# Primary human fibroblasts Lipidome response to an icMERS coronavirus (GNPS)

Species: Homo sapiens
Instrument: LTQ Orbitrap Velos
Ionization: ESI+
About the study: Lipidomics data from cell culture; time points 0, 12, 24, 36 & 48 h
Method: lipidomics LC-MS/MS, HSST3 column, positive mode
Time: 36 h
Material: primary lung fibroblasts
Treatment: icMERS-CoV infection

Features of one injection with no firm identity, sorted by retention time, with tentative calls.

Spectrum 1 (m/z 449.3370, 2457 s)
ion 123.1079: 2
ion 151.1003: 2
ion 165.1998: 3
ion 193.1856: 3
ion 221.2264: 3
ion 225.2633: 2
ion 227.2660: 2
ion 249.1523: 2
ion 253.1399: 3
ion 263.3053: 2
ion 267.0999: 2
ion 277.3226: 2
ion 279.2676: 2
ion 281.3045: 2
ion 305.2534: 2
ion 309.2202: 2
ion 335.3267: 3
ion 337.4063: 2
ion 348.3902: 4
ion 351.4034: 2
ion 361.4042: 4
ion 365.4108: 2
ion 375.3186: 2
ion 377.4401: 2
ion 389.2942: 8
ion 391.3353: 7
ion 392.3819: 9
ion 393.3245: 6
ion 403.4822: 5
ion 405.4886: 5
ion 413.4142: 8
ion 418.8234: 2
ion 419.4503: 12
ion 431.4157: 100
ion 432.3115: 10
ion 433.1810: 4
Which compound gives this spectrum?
Tentative composition C26H45N2O4+. Much of the strong signal is not assigned to this ion.

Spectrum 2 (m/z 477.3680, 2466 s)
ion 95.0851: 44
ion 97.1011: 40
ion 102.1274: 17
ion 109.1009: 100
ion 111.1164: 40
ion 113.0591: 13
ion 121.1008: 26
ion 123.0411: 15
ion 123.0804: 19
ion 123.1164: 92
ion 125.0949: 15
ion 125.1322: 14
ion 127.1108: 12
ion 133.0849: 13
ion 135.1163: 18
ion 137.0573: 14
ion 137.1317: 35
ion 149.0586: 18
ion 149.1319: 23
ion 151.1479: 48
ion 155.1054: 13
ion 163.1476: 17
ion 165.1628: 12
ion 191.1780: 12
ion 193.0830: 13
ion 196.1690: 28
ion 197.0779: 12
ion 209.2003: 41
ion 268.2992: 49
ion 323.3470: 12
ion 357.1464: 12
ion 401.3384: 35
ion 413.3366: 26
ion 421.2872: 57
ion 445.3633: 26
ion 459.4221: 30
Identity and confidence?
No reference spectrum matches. No formula scored well. By mass alone: 163.1476 C12H19+, 151.1479 C11H19+, 149.1319 C11H17+, 135.1163 C10H15+, 125.1322 C9H17+, 123.1164 C9H15+, 121.1008 C9H13+, 111.1164 C8H15+, 109.1009 C8H13+, 102.1274 C6H16N+, 97.1011 C7H13+, 95.0851 C7H11+.

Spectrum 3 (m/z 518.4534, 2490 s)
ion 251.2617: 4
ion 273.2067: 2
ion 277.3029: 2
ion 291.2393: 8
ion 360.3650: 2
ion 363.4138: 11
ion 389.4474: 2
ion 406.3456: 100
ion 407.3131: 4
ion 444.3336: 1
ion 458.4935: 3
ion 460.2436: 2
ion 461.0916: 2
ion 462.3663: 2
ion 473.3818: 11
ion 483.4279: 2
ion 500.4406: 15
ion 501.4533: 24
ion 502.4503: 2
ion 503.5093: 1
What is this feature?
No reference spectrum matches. Ranked ion formulas (unconfirmed): C33H60NO3+, score 0.86. Top candidate: [M+H]+ of C33H59NO3. Losses from the precursor: H2O to 500.4406.

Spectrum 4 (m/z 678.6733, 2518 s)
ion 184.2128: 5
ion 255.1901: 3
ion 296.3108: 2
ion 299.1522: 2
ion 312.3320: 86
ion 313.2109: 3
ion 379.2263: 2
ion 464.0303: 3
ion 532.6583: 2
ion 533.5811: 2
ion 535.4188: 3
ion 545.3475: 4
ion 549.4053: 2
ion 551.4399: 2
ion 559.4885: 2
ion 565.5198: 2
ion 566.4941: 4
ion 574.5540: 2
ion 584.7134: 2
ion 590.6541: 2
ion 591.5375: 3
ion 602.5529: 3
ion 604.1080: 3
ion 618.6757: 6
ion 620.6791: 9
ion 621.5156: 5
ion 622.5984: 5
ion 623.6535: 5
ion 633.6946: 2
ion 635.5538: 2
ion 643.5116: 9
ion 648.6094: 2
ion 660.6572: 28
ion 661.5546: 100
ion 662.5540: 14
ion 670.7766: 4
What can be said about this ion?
Tentative composition C44H88NO3+. Much of the strong signal is not assigned to this ion.

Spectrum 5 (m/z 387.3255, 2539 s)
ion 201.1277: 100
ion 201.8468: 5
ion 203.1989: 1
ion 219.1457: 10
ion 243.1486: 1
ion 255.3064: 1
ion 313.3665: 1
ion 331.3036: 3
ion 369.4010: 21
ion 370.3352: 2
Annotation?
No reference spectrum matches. Ranked ion formulas (unconfirmed): C26H43O2+, score 0.67.

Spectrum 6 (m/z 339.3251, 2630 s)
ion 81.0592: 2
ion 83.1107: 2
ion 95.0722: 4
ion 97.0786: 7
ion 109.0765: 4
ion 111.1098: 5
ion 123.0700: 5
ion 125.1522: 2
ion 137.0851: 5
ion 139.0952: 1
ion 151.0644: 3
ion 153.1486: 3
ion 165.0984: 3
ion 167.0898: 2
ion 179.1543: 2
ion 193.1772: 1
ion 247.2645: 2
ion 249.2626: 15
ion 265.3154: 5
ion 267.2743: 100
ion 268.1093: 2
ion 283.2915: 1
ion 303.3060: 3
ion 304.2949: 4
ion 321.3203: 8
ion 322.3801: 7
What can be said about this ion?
Tentative composition C22H43O2+. Much of the strong signal is not assigned to this ion.

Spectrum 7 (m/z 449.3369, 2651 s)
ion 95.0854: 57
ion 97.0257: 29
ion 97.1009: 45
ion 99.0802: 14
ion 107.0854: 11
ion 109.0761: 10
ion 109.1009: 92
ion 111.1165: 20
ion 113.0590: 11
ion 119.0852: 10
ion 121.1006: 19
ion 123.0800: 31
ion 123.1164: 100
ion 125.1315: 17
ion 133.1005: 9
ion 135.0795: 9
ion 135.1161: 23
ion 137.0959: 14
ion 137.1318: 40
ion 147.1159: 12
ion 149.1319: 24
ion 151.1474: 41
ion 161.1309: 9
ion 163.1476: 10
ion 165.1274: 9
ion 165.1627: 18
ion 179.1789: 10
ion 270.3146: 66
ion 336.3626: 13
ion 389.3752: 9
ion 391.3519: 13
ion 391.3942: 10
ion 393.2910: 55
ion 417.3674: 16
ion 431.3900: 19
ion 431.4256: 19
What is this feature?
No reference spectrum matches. Ranked ion formulas (unconfirmed): C26H45N2O4+, score 0.55. Top candidate: [M+H]+ of C26H44N2O4. If C26H45N2O4+: peaks explained: 270.3146 C18H40N+, 179.1789 C13H23+, 165.1627 C12H21+, 165.1274 C11H17O+, 163.1476 C12H19+, 161.1309 C12H17+, 151.1474 C11H19+, 149.1319 C11H17+, 147.1159 C11H15+, 137.1318 C10H17+, 137.0959 C9H13O+, 135.1161 C10H15+, 135.0795 C9H11O+, 133.1005 C10H13+, 125.1315 C9H17+, 123.1164 C9H15+, 123.0800 C8H11O+, 121.1006 C9H13+, 119.0852 C9H11+, 113.0590 C6H9O2+, 111.1165 C8H15+, 109.1009 C8H13+, 109.0761 C6H9N2+, 107.0854 C8H11+, 99.0802 C6H11O+, 97.1009 C7H13+, 95.0854 C7H11+.

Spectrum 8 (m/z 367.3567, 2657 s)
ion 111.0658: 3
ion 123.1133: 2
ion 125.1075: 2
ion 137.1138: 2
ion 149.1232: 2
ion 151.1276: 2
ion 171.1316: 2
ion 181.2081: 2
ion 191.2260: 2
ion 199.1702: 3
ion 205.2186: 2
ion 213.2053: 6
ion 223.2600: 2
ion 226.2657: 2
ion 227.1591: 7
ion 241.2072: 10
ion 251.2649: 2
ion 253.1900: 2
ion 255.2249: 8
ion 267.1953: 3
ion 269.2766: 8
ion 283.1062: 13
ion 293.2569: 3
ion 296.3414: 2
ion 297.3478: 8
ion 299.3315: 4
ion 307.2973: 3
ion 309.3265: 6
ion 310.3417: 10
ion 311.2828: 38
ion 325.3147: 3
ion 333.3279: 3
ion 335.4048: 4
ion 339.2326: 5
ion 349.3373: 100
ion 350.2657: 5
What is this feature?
Tentative composition C24H47O2+. Much of the strong signal is not assigned to this ion.

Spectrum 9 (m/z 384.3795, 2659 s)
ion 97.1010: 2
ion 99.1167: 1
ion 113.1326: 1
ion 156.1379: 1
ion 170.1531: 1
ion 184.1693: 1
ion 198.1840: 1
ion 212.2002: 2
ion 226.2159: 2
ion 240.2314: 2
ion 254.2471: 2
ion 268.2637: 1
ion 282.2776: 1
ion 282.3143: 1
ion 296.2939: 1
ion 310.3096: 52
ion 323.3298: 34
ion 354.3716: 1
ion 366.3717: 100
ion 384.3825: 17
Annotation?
Tentatively the lipid NAE 22:0 (C24H49NO2, [M+H]+).
Peak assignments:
  384.3825: precursor
  366.3717: C24H48NO+ loss of H2O
  323.3298: C22H43O+ loss of C2H7NO
  310.3096: C20H40NO+ loss of C4H10O

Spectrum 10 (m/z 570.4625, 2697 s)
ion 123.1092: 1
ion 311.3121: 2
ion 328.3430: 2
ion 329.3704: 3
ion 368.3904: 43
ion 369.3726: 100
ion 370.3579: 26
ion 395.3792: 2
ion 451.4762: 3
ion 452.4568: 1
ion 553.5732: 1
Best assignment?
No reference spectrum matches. Ranked ion formulas (unconfirmed): C33H65NO4P+, score 0.24.

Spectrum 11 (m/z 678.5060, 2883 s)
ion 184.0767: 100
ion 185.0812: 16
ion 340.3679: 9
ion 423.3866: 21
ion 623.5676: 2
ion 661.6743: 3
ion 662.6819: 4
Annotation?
Ion C36H73NO8P+, likely [M+H]+ of C36H72NO8P; structure open.
Peak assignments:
  184.0767: C12H10NO+

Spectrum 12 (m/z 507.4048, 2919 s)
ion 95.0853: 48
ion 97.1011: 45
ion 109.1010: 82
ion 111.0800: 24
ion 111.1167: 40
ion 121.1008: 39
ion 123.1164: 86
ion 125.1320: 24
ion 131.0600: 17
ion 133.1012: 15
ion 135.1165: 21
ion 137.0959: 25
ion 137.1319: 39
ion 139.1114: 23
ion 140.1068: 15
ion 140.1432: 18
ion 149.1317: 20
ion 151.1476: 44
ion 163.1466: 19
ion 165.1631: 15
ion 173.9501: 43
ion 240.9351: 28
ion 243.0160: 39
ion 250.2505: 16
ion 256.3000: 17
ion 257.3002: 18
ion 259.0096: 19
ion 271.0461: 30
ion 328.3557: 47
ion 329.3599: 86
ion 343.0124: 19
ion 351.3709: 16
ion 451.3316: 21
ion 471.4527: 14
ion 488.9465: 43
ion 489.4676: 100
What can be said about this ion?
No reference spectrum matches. No formula scored well. By mass alone: 165.1631 C12H21+, 151.1476 C11H19+, 149.1317 C11H17+, 140.1432 C9H18N+, 137.1319 C10H17+, 135.1165 C10H15+, 133.1012 C10H13+, 125.1320 C9H17+, 123.1164 C9H15+, 121.1008 C9H13+, 111.1167 C8H15+, 109.1010 C8H13+, 97.1011 C7H13+, 95.0853 C7H11+.

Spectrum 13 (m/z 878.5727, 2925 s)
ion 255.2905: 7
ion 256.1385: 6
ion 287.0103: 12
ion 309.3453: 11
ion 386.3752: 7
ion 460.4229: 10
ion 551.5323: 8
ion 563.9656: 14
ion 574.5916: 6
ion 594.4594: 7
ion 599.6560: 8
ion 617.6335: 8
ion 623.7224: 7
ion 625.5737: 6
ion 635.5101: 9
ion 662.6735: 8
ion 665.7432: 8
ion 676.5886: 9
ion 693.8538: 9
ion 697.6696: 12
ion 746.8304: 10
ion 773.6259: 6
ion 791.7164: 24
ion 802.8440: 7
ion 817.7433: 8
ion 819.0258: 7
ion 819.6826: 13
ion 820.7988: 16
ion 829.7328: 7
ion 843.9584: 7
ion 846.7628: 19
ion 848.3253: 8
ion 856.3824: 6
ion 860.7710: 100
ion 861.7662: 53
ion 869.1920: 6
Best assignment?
Tentative composition C45H85NO13P+. Much of the strong signal is not assigned to this ion.

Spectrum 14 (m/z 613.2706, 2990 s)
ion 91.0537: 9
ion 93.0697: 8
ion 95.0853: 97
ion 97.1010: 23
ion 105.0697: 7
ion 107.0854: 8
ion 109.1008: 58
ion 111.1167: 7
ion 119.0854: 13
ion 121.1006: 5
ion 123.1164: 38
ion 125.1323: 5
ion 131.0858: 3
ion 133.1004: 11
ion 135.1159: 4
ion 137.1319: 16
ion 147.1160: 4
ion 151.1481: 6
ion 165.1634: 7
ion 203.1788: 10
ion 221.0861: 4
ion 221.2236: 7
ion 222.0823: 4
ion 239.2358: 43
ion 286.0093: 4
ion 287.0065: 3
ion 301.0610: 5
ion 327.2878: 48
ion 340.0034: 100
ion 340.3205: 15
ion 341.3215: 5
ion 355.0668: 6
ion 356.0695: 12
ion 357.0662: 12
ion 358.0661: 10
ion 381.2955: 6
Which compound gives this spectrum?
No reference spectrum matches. No formula scored well. By mass alone: 165.1634 C12H21+, 151.1481 C11H19+, 137.1319 C10H17+, 133.1004 C10H13+, 123.1164 C9H15+, 119.0854 C9H11+, 111.1167 C8H15+, 109.1008 C8H13+, 107.0854 C8H11+, 105.0697 C8H9+, 97.1010 C7H13+, 95.0853 C7H11+, 93.0697 C7H9+, 91.0537 C7H7+.

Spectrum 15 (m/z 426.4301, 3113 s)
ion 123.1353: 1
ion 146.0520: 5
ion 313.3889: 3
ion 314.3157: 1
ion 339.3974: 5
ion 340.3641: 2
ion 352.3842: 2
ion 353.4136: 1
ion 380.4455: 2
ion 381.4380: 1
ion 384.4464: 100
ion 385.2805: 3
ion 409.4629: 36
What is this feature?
Composition C27H56NO2+; not identified further. This scan alone may not settle the call. Much of the strong signal is not assigned to this ion.

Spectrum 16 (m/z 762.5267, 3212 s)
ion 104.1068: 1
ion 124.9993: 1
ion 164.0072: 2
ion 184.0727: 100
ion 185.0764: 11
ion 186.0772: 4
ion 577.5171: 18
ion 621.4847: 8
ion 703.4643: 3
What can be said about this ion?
Ion C40H77NO10P+, likely [M+H]+ of C40H76NO10P; structure open. Likely class: Glycerophospholipids.
Peak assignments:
  621.4847: C34H70O7P+
  577.5171: C37H69O4+
  184.0727: C5H15NO4P+
